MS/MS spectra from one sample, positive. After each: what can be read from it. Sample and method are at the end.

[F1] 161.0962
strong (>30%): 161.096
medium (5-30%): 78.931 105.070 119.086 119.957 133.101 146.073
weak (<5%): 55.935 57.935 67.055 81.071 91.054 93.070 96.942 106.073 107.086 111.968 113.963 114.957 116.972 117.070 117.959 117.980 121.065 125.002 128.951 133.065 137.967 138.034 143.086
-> By mass alone: 143.086 C11H11+, 133.101 C10H13+, 121.065 C8H9O+, 119.086 C9H11+, 105.070 C8H9+, 93.070 C7H9+, 91.054 C7H7+, 81.071 C6H9+. No confident formula. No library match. RT = 301 s

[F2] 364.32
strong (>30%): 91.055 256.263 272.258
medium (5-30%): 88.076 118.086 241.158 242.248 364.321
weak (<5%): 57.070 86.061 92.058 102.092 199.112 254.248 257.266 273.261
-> By mass alone: 118.086 C5H12NO2+, 91.055 C7H7+, 88.076 C4H10NO+. Possible markers: 91.055 (benzyl or tropylium). No confident formula. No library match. RT = 301 s

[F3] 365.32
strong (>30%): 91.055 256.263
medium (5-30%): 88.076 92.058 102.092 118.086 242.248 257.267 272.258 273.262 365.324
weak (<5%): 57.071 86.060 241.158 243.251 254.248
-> By mass alone: 118.086 C5H12NO2+, 102.092 C5H12NO+, 91.055 C7H7+, 88.076 C4H10NO+. Possible markers: 91.055 (benzyl or tropylium). No confident formula. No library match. RT = 302 s

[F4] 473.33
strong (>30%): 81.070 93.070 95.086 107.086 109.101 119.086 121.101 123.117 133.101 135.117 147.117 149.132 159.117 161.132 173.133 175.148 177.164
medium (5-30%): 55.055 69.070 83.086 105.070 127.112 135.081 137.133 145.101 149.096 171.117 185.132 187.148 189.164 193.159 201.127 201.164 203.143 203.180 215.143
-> By mass alone: 173.133 C13H17+, 171.117 C13H15+, 159.117 C12H15+, 149.096 C10H13O+, 147.117 C11H15+, 145.101 C11H13+, 137.133 C10H17+, 135.081 C9H11O+, 133.101 C10H13+, 127.112 C8H15O+, 123.117 C9H15+, 119.086 C9H11+, 109.101 C8H13+, 107.086 C8H11+, 105.070 C8H9+, 95.086 C7H11+, 93.070 C7H9+, 83.086 C6H11+, 81.070 C6H9+, 69.070 C5H9+, 55.055 C4H7+. No confident formula. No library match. RT = 303 s

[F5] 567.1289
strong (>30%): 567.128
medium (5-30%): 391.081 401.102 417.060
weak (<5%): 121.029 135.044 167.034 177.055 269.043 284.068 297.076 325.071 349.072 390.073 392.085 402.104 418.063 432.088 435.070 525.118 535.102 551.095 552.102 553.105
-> No confident formula. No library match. RT = 304 s

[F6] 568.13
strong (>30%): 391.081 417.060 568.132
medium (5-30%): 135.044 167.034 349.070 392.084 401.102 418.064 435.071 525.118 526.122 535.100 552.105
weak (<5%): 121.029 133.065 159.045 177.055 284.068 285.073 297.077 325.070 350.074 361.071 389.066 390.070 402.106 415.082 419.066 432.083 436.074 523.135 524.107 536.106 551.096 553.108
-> Likely formula C32H22O10 ([M+H]+, ion C32H23O10+). What was isolated is the M+1 isotope of that ion. Confidence 0.76. RT = 305 s

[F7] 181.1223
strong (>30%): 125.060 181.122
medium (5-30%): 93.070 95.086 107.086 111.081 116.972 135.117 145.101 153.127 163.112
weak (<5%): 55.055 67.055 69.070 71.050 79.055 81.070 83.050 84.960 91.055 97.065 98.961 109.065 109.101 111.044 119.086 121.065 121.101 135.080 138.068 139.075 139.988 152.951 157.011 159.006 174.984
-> By mass alone: 163.112 C11H15O+, 153.127 C10H17O+, 135.080 C9H11O+, 125.060 C7H9O2+, 121.065 C8H9O+, 111.081 C7H11O+, 111.044 C6H7O2+, 107.086 C8H11+, 97.065 C6H9O+, 95.086 C7H11+, 93.070 C7H9+, 83.050 C5H7O+, 81.070 C6H9+, 79.055 C6H7+, 69.070 C5H9+, 67.055 C5H7+, 55.055 C4H7+. No confident formula. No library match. RT = 305 s

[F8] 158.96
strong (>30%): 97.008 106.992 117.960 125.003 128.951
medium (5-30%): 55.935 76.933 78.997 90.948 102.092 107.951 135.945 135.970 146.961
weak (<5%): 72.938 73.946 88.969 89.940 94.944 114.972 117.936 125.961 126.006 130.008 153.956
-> Reads as calcium adduct ion (CaC4H2NO2Na+). Confidence 0.69. RT = 308 s

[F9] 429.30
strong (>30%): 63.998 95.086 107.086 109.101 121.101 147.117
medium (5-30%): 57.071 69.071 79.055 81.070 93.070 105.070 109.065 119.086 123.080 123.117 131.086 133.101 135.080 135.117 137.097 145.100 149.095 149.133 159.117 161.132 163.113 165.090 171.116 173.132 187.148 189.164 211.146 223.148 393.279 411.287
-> By mass alone: 161.132 C12H17+, 159.117 C12H15+, 149.133 C11H17+, 147.117 C11H15+, 137.097 C9H13O+, 135.080 C9H11O+, 133.101 C10H13+, 131.086 C10H11+, 123.117 C9H15+, 123.080 C8H11O+, 119.086 C9H11+, 109.101 C8H13+, 109.065 C7H9O+, 107.086 C8H11+, 105.070 C8H9+, 95.086 C7H11+, 93.070 C7H9+, 81.070 C6H9+, 79.055 C6H7+, 69.071 C5H9+. No confident formula. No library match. RT = 308 s

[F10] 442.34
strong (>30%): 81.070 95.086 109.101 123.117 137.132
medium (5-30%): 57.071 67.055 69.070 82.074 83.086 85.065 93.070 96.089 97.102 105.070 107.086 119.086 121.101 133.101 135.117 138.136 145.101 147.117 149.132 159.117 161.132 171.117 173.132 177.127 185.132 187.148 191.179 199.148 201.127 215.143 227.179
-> Ion formula C29H45O3+; adduct and structure open. What was isolated is the M+1 isotope of that ion. Confidence 0.97. RT = 309 s

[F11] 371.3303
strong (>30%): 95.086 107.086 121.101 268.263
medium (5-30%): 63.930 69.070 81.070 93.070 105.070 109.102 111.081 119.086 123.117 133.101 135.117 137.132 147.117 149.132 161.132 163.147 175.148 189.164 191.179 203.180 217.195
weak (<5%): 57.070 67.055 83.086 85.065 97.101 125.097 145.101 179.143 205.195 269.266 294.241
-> By mass alone: 149.132 C11H17+, 147.117 C11H15+, 137.132 C10H17+, 133.101 C10H13+, 123.117 C9H15+, 119.086 C9H11+, 111.081 C7H11O+, 109.102 C8H13+, 107.086 C8H11+, 105.070 C8H9+, 95.086 C7H11+, 93.070 C7H9+, 81.070 C6H9+, 69.070 C5H9+. No confident formula. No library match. RT = 309 s

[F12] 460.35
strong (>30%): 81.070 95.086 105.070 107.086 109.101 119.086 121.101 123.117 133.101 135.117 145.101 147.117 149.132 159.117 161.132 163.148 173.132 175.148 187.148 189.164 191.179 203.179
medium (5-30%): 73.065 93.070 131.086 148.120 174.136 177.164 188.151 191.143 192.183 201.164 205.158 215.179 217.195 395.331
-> Likely formula C29H46O4 ([M+H]+, ion C29H47O4+). Likely class: Prenol lipids. What was isolated is the M+1 isotope of that ion. Confidence 0.89. RT = 309 s

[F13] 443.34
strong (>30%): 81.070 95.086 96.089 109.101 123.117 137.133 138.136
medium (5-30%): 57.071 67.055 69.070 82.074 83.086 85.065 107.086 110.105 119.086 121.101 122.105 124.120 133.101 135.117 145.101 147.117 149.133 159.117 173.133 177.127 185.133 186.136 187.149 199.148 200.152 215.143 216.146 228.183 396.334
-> By mass alone: 173.133 C13H17+, 159.117 C12H15+, 149.133 C11H17+, 147.117 C11H15+, 145.101 C11H13+, 137.133 C10H17+, 133.101 C10H13+, 123.117 C9H15+, 119.086 C9H11+, 109.101 C8H13+, 107.086 C8H11+, 95.086 C7H11+, 85.065 C5H9O+, 83.086 C6H11+, 81.070 C6H9+, 69.070 C5H9+, 67.055 C5H7+. No confident formula. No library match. RT = 310 s

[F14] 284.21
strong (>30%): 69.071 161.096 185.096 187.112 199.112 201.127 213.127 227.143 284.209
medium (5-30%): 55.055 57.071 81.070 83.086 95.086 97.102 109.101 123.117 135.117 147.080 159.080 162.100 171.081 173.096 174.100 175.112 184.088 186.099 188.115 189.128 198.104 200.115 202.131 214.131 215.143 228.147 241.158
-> By mass alone: 123.117 C9H15+, 109.101 C8H13+, 97.102 C7H13+, 95.086 C7H11+, 83.086 C6H11+, 81.070 C6H9+, 69.071 C5H9+. No confident formula. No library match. RT = 311 s

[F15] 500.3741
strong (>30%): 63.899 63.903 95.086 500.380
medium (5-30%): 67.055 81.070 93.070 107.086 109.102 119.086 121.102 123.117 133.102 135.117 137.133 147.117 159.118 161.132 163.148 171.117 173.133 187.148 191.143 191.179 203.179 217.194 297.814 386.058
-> By mass alone: 173.133 C13H17+, 171.117 C13H15+, 163.148 C12H19+, 147.117 C11H15+, 137.133 C10H17+, 133.102 C10H13+, 123.117 C9H15+, 119.086 C9H11+, 109.102 C8H13+, 107.086 C8H11+, 95.086 C7H11+, 93.070 C7H9+, 81.070 C6H9+. No confident formula. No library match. RT = 311 s

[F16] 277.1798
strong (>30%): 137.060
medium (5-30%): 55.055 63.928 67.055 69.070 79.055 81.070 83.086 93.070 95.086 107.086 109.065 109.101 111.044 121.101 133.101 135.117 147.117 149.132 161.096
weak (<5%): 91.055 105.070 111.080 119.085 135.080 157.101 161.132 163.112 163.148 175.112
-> By mass alone: 149.132 C11H17+, 147.117 C11H15+, 133.101 C10H13+, 111.044 C6H7O2+, 109.101 C8H13+, 109.065 C7H9O+, 107.086 C8H11+, 95.086 C7H11+, 93.070 C7H9+, 83.086 C6H11+, 81.070 C6H9+, 79.055 C6H7+, 69.070 C5H9+, 67.055 C5H7+. No confident formula. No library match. RT = 313 s

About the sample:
Organism or sample type: Euphorbiaceae
Acquired on: Q-Exactive Plus
Preparation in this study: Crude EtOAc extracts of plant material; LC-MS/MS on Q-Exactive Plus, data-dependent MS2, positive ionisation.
Extract: ethyl acetate
Setting: New Caledonia
Method: Q-Exactive Plus, ddMS2, positive mode
Material: plant crude extract
Dataset: New Caledonian Euphorbiaceae part2
